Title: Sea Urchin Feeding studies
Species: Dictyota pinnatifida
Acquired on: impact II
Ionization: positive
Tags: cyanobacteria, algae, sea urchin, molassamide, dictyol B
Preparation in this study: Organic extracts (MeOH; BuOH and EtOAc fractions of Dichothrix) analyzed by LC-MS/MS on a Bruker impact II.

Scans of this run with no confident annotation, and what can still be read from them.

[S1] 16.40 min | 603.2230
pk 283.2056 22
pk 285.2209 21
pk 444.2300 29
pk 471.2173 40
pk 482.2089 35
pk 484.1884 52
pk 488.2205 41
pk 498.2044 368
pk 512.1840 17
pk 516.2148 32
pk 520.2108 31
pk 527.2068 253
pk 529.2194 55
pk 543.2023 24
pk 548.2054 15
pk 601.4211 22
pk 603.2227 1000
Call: Ranked ion formulas (unconfirmed): C34H35O10+, score 0.28. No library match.

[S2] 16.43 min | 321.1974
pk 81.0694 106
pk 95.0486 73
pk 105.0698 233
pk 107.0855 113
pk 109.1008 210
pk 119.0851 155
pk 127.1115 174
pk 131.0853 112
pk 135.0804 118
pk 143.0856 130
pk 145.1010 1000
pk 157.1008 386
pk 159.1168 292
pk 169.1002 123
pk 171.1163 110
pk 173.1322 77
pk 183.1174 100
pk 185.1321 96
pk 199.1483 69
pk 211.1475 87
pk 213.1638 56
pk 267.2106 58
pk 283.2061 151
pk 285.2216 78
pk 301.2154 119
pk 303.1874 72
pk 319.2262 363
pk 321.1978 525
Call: Fragments with one fitting formula: 135.0804 C9H11O+, 119.0851 C9H11+, 109.1008 C8H13+, 107.0855 C8H11+, 105.0698 C8H9+, 81.0694 C6H9+. No confident formula. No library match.

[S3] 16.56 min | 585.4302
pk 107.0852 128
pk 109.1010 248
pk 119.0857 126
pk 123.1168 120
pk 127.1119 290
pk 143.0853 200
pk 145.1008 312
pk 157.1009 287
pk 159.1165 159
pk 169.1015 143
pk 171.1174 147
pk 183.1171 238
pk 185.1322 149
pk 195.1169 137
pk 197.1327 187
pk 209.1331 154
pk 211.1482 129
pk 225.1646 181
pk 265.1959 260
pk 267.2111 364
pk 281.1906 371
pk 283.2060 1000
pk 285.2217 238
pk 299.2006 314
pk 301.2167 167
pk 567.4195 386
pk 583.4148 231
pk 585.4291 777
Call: Ion C40H57O3+, likely [M+H]+ of C40H56O3; structure open. Likely class: Prenol lipids.
Fragment ions: 107.0852: C8H11+; 109.1010: C8H13+; 119.0857: C9H11+; 123.1168: C9H15+; 195.1169: C15H15+; 267.2111: C20H27+; 281.1906: C20H25O+; 283.2060: C20H27O+; 285.2217: C20H29O+; 299.2006: C20H27O2+; 301.2167: C20H29O2+; 567.4195: C40H55O2+ (loss of H2O); 585.4291: precursor
Candidates for C40H56O3 [M+H]+, with the chance of each: capsanthin, CC(C=CC=C(C)C=CC(=O)C1(C)CC(O)CC1(C)C)=CC=CC=C(C)C=CC=C(C)C=CC1=C(C)CC(O)CC1(C)C (15%); Lutein 5,6-epoxide, CC(C=CC=C(C)C=CC1C(C)=CC(O)CC1(C)C)=CC=CC=C(C)C=CC=C(C)C=CC12OC1(C)CC(O)CC2(C)C (14%); Flavoxanthin, CC(C=CC=C(C)C=CC1C(C)=CC(O)CC1(C)C)=CC=CC=C(C)C=CC=C(C)C1C=C2C(C)(C)CC(O)CC2(C)O1 (4%); something else (67%)

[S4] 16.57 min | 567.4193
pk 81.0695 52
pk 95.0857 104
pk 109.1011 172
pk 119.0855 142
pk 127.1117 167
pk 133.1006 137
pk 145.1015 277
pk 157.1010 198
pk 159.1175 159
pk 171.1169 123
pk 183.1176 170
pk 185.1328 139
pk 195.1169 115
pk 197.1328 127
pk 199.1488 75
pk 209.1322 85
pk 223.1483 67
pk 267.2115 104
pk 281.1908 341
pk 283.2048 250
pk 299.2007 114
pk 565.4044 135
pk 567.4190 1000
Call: Best ion formula, uncertain: C40H55O2+.
Fragment ions: 81.0695: C6H9+; 95.0857: C7H11+; 109.1011: C8H13+; 119.0855: C9H11+; 195.1169: C15H15+; 209.1322: C16H17+; 223.1483: C17H19+; 283.2048: C20H27O+; 299.2007: C20H27O2+; 567.4190: precursor

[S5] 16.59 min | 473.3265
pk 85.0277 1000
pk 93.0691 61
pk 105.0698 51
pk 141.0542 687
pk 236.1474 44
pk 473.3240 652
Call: Best ion formula, uncertain: C29H45O5+.
Fragment ions: 85.0277: C4H5O2+; 93.0691: C7H9+; 105.0698: C8H9+; 141.0542: C7H9O3+; 473.3240: precursor
Candidates for C29H44O5 [M+H]+, with the chance of each: C=C(CO)C(=O)OCCC(CCOC(O)C(=C)C)C1CCC(c2ccc(CCCC)cc2)CC1 (8%); C=C(CO)C(=O)OCC(CCC)(COC(C)=O)C1CCC(c2ccc(CCCCC)cc2)CC1 (6%); C=C(CO)C(=O)OCC(COC(=O)C(C)C)Cc1ccc(C2CCC(CCCCC)CC2)cc1 (3%); CCCCCCCCCCCCCC=C1C(=O)OCC1(COCc1ccccc1)COC(C)=O (3%); something else (80%)

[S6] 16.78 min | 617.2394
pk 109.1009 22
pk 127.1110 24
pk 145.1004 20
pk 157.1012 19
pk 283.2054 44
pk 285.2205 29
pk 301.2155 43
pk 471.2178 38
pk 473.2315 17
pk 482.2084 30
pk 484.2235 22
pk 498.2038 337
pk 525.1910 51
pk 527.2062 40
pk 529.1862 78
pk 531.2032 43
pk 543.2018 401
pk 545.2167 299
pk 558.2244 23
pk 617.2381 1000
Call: Ion C36H33N4O6+, likely [M+H]+ of C36H32N4O6; structure open. Likely class: Tetrapyrroles and derivatives.
Fragment ions: 109.1009: C8H13+; 471.2178: C31H27N4O+; 525.1910: C33H25N4O3+ (loss of C3H8O3); 527.2062: C33H27N4O3+ (loss of C3H6O3); 529.1862: C32H25N4O4+ (loss of C4H8O2); 543.2018: C33H27N4O4+ (loss of C3H6O2); 545.2167: C33H29N4O4+ (loss of C3H4O2); 617.2381: precursor
Candidates for C36H32N4O6 [M+H]+, with the chance of each: C=CC1=C(C)C2=CC3=NC(=CC4=NC(=CC5=NC(=CC1=N2)C(C)=C5CCC(=O)O)C(CCC(=O)O)=C4C)C(C)=C3C=CC(=O)C=O (in silico) (9%); C=CC1=C(C)C2=NC1=CC1=NC(=CC3=NC4=C(C5=NC(=C2)C(C)=C5C=CC(=O)OC)C(O)(C(=O)OC)C(=O)C4=C3C)C(CC)=C1C (in silico) (3%); something else (88%)

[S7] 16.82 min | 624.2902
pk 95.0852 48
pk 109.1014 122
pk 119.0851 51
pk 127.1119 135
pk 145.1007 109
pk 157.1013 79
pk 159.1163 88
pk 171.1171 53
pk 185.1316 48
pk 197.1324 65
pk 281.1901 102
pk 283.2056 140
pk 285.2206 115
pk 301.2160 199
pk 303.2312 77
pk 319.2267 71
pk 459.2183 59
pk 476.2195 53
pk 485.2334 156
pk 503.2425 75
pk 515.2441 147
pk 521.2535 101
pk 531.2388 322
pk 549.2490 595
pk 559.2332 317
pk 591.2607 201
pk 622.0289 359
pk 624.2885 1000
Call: Fragments with one fitting formula: 119.0851 C9H11+, 109.1014 C8H13+, 95.0852 C7H11+. No confident formula. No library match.

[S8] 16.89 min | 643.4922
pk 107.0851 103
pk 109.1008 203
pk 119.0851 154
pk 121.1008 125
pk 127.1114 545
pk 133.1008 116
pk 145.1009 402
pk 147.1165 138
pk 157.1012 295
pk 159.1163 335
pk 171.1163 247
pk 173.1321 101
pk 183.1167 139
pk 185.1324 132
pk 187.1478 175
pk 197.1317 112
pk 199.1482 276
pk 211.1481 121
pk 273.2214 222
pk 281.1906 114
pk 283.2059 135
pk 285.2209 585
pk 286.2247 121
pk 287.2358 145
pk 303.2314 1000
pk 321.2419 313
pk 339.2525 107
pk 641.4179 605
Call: Fragments with one fitting formula: 119.0851 C9H11+, 109.1008 C8H13+, 107.0851 C8H11+. No confident formula. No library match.

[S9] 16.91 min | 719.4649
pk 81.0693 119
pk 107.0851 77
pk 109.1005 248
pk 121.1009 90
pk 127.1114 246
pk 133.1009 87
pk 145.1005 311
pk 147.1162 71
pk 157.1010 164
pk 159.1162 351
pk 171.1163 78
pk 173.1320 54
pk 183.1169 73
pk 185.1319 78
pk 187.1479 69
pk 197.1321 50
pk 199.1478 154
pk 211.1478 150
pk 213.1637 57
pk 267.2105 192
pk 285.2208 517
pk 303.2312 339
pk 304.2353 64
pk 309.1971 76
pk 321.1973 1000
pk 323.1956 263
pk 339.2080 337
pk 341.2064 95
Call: Ranked ion formulas (unconfirmed): C41H68O8P+, score 0.59. Top candidate: [M+H]+ of C41H67O8P. Under C41H68O8P+: fragment formulas: 341.2064 C15H34O6P+, 339.2080 C19H32O3P+, 303.2312 C20H31O2+, 285.2208 C20H29O+, 267.2105 C20H27+, 213.1637 C16H21+, 109.1005 C8H13+, 107.0851 C8H11+, 81.0693 C6H9+. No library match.

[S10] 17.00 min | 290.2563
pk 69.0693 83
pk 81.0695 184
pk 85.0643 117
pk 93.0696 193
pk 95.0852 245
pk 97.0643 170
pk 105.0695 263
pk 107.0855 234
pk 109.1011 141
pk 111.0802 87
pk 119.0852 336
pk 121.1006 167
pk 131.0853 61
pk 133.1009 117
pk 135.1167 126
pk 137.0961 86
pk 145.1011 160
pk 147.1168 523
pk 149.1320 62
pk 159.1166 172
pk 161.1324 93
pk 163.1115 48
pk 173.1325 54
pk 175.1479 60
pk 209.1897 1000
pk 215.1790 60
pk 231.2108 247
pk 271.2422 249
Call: Best ion formula, uncertain: C20H33O+. The selected precursor is its M+1 isotope peak.

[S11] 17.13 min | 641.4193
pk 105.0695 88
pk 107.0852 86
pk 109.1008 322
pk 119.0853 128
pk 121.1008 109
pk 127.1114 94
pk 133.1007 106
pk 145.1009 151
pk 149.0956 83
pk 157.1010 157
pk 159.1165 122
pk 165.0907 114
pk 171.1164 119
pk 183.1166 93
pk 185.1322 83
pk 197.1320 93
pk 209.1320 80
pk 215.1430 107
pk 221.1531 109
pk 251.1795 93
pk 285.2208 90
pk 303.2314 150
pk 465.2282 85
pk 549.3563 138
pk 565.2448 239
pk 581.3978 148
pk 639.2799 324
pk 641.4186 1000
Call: Ion C42H57O5+, likely [M+H]+ of C42H56O5; structure open. A better scan would help confirm this.
Fragment ions: 105.0695: C8H9+; 107.0852: C8H11+; 109.1008: C8H13+; 119.0853: C9H11+; 149.0956: C10H13O+; 165.0907: C10H13O2+; 209.1320: C16H17+; 215.1430: C15H19O+; 221.1531: C14H21O2+; 251.1795: C19H23+; 285.2208: C20H29O+; 303.2314: C20H31O2+; 549.3563: C35H49O5+ (loss of C7H8); 581.3978: C40H53O3+ (loss of C2H4O2); 641.4186: precursor

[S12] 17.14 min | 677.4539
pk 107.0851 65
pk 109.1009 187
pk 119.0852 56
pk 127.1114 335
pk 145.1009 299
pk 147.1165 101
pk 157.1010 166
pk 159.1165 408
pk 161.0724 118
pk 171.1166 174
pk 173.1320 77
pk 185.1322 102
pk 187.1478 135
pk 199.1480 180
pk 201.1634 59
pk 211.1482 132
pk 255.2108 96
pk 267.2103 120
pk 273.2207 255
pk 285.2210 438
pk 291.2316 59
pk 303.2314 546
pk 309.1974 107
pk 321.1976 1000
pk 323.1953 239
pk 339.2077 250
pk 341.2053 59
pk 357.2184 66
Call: Fragments with one fitting formula: 119.0852 C9H11+, 109.1009 C8H13+, 107.0851 C8H11+. No confident formula. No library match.

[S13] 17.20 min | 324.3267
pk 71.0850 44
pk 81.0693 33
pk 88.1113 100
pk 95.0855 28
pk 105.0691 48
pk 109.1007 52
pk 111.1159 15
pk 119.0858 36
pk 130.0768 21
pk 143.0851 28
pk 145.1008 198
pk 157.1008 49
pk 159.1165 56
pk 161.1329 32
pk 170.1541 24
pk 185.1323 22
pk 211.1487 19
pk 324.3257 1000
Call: Ranked ion formulas (unconfirmed): C21H42NO+, score 0.67. Top candidate: [M+H]+ of C21H41NO. Under C21H42NO+: assigned ions: 170.1541 C10H20NO+, 161.1329 C12H17+, 119.0858 C9H11+, 111.1159 C8H15+, 109.1007 C8H13+, 105.0691 C8H9+, 95.0855 C7H11+, 88.1113 C5H14N+, 81.0693 C6H9+, 71.0850 C5H11+. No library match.

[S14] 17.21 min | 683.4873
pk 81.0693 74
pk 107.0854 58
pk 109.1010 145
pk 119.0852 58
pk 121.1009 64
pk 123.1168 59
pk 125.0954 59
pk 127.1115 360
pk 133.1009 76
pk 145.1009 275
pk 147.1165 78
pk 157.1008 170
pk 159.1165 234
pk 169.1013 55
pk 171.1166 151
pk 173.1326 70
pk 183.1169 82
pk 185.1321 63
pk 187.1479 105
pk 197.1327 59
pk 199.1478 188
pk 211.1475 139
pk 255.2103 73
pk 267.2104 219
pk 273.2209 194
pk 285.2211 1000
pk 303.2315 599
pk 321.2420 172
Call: Ranked ion formulas (unconfirmed): C42H67O7+, score 0.75. Top candidate: [M+H]+ of C42H66O7. Under C42H67O7+: fragment formulas: 321.2420 C20H33O3+, 303.2315 C20H31O2+, 285.2211 C20H29O+, 273.2209 C19H29O+, 267.2104 C20H27+, 255.2103 C19H27+, 125.0954 C8H13O+, 123.1168 C9H15+, 119.0852 C9H11+, 109.1010 C8H13+, 107.0854 C8H11+, 81.0693 C6H9+. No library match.

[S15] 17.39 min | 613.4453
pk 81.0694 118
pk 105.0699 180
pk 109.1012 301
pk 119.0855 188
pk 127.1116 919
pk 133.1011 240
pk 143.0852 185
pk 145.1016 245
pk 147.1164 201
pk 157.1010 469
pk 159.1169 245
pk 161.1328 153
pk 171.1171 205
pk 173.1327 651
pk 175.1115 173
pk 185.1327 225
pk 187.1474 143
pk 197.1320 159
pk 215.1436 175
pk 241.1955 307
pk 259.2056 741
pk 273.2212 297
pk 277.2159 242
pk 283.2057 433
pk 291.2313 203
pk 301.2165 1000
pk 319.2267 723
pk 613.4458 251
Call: Best ion formula, uncertain: C38H61O6+.
Fragment ions: 81.0694: C6H9+; 105.0699: C8H9+; 109.1012: C8H13+; 119.0855: C9H11+; 161.1328: C12H17+; 175.1115: C12H15O+; 241.1955: C18H25+; 259.2056: C18H27O+; 273.2212: C19H29O+; 277.2159: C18H29O2+; 283.2057: C20H27O+; 291.2313: C19H31O2+; 301.2165: C20H29O2+; 319.2267: C20H31O3+; 613.4458: precursor

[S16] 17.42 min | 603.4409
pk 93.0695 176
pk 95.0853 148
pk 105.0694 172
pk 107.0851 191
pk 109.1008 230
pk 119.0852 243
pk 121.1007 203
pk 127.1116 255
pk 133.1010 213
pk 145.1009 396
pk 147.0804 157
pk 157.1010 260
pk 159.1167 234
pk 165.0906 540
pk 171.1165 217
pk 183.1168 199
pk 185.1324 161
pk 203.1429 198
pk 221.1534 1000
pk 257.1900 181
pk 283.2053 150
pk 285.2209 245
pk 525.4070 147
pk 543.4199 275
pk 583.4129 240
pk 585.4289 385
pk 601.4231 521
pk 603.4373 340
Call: Best ion formula, uncertain: C40H59O4+.
Fragment ions: 93.0695: C7H9+; 95.0853: C7H11+; 105.0694: C8H9+; 107.0851: C8H11+; 109.1008: C8H13+; 119.0852: C9H11+; 147.0804: C10H11O+; 165.0906: C10H13O2+; 203.1429: C14H19O+; 221.1534: C14H21O2+; 257.1900: C18H25O+; 283.2053: C20H27O+; 285.2209: C20H29O+; 525.4070: C38H53O+ (loss of C2H6O3); 543.4199: C38H55O2+ (loss of C2H4O2); 585.4289: C40H57O3+ (loss of H2O); 603.4373: precursor

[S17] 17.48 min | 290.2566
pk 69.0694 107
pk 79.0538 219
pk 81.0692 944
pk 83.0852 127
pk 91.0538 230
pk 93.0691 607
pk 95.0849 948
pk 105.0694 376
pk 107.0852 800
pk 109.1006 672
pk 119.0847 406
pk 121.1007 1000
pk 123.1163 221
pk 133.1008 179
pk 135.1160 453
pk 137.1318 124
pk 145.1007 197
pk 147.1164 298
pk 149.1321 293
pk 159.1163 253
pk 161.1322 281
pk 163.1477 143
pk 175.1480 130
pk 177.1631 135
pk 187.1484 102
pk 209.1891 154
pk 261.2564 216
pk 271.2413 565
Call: Best ion formula, uncertain: C20H33O+. The selected precursor is its M+1 isotope peak.

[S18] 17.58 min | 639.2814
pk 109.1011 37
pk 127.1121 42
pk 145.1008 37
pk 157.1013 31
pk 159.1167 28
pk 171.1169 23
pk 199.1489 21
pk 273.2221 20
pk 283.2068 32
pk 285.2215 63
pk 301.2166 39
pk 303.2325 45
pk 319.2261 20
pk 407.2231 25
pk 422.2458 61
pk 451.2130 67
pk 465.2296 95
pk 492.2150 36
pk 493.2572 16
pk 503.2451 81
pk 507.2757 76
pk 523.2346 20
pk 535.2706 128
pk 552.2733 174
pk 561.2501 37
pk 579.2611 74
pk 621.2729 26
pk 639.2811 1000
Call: Neutral losses: C2H4O2 to 579.2611. Fragments with one fitting formula: 109.1011 C8H13+. Ranked ion formulas (unconfirmed): C32H47O11S+, score 0.12; C35H44ClN2O7+, score 0.11. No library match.

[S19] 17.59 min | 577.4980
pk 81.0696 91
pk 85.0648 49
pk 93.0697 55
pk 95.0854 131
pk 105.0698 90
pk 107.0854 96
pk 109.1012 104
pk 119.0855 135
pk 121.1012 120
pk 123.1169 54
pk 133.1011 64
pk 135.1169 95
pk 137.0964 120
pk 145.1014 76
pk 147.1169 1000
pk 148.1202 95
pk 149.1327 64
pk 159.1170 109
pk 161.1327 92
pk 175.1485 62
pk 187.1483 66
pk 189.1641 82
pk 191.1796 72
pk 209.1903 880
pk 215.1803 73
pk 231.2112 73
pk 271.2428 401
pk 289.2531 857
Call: Best ion formula, uncertain: C40H65O2+.
Fragment ions: 81.0696: C6H9+; 85.0648: C5H9O+; 93.0697: C7H9+; 95.0854: C7H11+; 105.0698: C8H9+; 107.0854: C8H11+; 109.1012: C8H13+; 119.0855: C9H11+; 123.1169: C9H15+; 135.1169: C10H15+; 137.0964: C9H13O+; 149.1327: C11H17+; 161.1327: C12H17+; 175.1485: C13H19+; 189.1641: C14H21+; 191.1796: C14H23+; 209.1903: C14H25O+; 231.2112: C17H27+; 289.2531: C20H33O+
